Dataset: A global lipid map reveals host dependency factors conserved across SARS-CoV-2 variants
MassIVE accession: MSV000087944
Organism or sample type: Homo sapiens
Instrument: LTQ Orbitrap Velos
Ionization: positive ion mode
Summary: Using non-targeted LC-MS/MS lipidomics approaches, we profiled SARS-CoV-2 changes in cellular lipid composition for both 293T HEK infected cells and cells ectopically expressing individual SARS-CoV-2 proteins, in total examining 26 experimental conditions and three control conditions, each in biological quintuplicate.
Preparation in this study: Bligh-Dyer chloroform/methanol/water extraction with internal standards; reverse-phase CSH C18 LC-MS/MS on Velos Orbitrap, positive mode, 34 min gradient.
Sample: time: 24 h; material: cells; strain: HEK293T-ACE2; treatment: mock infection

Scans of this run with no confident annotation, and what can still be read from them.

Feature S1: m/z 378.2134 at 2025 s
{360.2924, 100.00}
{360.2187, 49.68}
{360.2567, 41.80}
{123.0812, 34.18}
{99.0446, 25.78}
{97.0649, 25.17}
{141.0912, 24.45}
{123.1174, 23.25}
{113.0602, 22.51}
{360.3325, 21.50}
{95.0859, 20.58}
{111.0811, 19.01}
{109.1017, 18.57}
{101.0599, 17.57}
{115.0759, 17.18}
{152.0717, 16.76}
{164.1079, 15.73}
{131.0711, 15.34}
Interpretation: Best ion formula, uncertain: C17H32NO8+. This spectrum alone may not be enough to confirm it.
Assigned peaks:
  164.1079: C10H14NO+
  152.0717: C8H10NO2+
  141.0912: C8H13O2+
  131.0711: C6H11O3+
  123.1174: C9H15+
  123.0812: C8H11O+
  115.0759: C6H11O2+
  113.0602: C6H9O2+
  111.0811: C7H11O+
  109.1017: C8H13+
  101.0599: C5H9O2+
  99.0446: C5H7O2+
  97.0649: C6H9O+
  95.0859: C7H11+
Possible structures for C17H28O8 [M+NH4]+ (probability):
  C(OCC(COCC1CO1)(COCC1CO1)COCC1CO1)C1CO1 (0.13)
  something else (0.87)

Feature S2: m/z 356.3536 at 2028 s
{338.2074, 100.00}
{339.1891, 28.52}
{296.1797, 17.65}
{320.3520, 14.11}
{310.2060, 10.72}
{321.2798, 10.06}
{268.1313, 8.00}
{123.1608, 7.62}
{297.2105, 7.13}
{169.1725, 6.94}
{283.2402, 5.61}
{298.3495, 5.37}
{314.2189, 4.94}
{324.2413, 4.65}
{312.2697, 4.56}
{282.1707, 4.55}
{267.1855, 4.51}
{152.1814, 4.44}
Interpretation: Best ion formula, uncertain: C22H46NO2+. Much of the strong signal is not assigned to this ion.

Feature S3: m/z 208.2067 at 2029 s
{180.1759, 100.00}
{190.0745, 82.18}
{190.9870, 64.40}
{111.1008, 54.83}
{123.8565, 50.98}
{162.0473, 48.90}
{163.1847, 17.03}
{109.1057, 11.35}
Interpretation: Best ion formula, uncertain: C14H26N+. Much of the strong signal is not assigned to this ion.

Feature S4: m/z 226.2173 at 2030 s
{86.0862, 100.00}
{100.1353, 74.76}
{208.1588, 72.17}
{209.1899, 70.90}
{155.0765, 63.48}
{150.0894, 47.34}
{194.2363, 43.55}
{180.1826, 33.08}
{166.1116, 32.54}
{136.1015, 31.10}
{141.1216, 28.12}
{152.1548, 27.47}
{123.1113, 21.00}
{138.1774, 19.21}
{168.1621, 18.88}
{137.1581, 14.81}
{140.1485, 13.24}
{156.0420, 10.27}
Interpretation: Best ion formula, uncertain: C14H28NO+. Much of the strong signal is not assigned to this ion.

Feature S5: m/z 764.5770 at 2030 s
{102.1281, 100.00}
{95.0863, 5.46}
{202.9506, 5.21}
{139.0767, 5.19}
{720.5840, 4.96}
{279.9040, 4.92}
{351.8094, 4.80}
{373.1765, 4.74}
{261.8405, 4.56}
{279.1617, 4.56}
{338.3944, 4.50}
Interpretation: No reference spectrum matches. Formula: undetermined. By mass alone: 139.0767 C8H11O2+, 102.1281 C6H16N+, 95.0863 C7H11+.

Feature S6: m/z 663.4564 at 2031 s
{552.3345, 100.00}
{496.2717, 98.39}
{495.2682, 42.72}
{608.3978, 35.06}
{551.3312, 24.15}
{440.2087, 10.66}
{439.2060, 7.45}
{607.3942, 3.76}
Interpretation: [M+H]+ of C42H63O4P, probably Tris(2,4-di-tert-butylphenyl)phosphate, CC(C)(C)c1ccc(OP(=O)(Oc2ccc(C(C)(C)C)cc2C(C)(C)C)Oc2ccc(C(C)(C)C)cc2C(C)(C)C)c(C(C)(C)C)c1.

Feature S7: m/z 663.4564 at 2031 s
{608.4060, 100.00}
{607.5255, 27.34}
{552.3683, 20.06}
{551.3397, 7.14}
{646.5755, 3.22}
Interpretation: Ion formula C42H64O4P+; adduct and structure open. This scan alone may not settle the call. Much of the strong signal is not assigned to this ion.

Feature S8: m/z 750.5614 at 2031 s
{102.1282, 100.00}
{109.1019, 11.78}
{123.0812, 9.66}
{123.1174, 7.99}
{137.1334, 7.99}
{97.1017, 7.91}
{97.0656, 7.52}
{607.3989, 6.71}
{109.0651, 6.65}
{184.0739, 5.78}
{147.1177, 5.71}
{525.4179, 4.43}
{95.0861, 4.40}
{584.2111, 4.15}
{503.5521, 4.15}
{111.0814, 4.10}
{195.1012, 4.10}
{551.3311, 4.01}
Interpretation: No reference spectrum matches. Formula: undetermined. By mass alone: 147.1177 C11H15+, 137.1334 C10H17+, 123.1174 C9H15+, 123.0812 C8H11O+, 109.1019 C8H13+, 109.0651 C7H9O+, 102.1282 C6H16N+, 97.1017 C7H13+, 97.0656 C6H9O+.

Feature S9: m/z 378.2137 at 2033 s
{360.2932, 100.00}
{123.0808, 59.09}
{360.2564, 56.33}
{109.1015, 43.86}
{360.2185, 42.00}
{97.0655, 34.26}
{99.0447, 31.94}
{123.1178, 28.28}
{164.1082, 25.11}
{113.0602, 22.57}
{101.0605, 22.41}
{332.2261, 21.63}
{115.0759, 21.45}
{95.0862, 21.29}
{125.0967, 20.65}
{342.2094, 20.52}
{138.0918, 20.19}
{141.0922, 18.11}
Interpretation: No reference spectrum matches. Formula: undetermined. By mass alone: 164.1082 C10H14NO+, 141.0922 C8H13O2+, 138.0918 C8H12NO+, 125.0967 C8H13O+, 123.1178 C9H15+, 123.0808 C8H11O+, 115.0759 C6H11O2+, 113.0602 C6H9O2+, 109.1015 C8H13+, 101.0605 C5H9O2+, 99.0447 C5H7O2+, 97.0655 C6H9O+, 95.0862 C7H11+.

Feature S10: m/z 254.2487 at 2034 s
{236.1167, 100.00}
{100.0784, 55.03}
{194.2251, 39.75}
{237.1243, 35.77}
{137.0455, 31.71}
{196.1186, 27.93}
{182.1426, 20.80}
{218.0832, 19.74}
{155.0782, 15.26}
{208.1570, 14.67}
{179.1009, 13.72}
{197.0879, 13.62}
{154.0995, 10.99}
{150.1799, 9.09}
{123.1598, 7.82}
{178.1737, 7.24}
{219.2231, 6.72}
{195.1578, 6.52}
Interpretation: Best ion formula, uncertain: C16H32NO+. Much of the strong signal is not assigned to this ion.

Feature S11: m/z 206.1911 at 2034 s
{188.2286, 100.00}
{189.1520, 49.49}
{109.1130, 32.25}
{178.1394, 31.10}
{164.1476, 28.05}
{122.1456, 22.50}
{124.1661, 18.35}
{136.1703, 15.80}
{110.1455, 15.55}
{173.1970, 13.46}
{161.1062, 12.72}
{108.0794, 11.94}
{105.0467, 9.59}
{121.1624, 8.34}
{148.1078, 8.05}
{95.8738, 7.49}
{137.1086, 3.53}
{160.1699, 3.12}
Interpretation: Best ion formula, uncertain: C14H24N+. This scan alone may not settle the call. Much of the strong signal is not assigned to this ion.

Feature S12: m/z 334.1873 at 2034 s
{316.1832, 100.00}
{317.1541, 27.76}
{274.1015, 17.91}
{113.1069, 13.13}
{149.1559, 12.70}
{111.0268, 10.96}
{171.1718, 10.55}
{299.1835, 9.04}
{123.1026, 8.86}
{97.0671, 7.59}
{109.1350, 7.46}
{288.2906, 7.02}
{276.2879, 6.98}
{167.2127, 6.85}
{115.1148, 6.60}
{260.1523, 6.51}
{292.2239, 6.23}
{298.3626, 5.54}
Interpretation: Best ion formula, uncertain: C15H28NO7+. This spectrum alone may not be enough to confirm it. Much of the strong signal is not assigned to this ion.

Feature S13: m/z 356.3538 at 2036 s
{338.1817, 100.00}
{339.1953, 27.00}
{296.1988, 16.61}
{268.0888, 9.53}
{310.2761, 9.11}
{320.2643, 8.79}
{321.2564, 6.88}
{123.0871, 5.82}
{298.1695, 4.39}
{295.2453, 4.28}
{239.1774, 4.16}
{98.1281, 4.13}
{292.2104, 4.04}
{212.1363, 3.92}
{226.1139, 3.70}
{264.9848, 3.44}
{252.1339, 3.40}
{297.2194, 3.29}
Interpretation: Best ion formula, uncertain: C22H46NO2+. Much of the strong signal is not assigned to this ion.

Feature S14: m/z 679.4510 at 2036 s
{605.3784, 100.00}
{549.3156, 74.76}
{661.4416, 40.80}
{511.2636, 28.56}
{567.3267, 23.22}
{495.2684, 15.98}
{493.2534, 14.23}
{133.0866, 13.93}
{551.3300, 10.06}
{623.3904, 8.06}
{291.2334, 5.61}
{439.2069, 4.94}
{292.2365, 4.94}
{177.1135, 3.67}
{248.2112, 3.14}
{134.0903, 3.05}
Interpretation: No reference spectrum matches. Tentative formulas, best first: C32H63N4O11+ 0.09. Precursor loses H2O to 661.4416. By mass alone: 133.0866 C6H13O3+.

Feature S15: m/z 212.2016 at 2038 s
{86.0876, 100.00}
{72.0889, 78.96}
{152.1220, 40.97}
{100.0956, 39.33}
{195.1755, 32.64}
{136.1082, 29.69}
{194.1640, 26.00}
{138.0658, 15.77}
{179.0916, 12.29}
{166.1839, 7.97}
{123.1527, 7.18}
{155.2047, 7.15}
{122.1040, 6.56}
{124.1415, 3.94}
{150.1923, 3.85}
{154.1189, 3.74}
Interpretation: Best ion formula, uncertain: C13H26NO+. Much of the strong signal is not assigned to this ion.

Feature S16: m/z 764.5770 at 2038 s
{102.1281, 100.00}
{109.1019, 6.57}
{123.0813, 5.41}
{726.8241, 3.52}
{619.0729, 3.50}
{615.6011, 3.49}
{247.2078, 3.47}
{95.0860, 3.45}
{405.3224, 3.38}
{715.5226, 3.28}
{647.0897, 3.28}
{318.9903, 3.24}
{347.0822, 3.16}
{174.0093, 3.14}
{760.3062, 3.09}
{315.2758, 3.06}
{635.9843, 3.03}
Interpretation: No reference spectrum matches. Formula: undetermined. By mass alone: 123.0813 C8H11O+, 109.1019 C8H13+, 102.1281 C6H16N+.

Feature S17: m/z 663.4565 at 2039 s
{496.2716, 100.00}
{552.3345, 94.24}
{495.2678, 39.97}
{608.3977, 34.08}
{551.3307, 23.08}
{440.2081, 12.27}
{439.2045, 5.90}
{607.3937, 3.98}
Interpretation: [M+H]+ of C42H63O4P, probably Tris(2,4-di-tert-butylphenyl)phosphate, CC(C)(C)c1ccc(OP(=O)(Oc2ccc(C(C)(C)C)cc2C(C)(C)C)Oc2ccc(C(C)(C)C)cc2C(C)(C)C)c(C(C)(C)C)c1.

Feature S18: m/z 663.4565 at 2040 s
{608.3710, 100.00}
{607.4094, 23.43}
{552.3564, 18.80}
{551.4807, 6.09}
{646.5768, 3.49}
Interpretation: Ion formula C42H64O4P+; adduct and structure open. This scan alone may not settle the call. Much of the strong signal is not assigned to this ion.

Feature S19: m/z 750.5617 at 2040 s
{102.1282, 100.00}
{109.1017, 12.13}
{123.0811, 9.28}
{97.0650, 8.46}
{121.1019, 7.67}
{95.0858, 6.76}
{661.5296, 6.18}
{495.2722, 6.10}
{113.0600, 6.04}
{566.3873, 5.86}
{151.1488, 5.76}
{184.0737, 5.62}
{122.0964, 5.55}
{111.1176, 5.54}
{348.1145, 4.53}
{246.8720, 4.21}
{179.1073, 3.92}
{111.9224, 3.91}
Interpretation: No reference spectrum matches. Formula: undetermined. By mass alone: 151.1488 C11H19+, 123.0811 C8H11O+, 122.0964 C8H12N+, 121.1019 C9H13+, 113.0600 C6H9O2+, 111.1176 C8H15+, 109.1017 C8H13+, 102.1282 C6H16N+, 97.0650 C6H9O+, 95.0858 C7H11+.
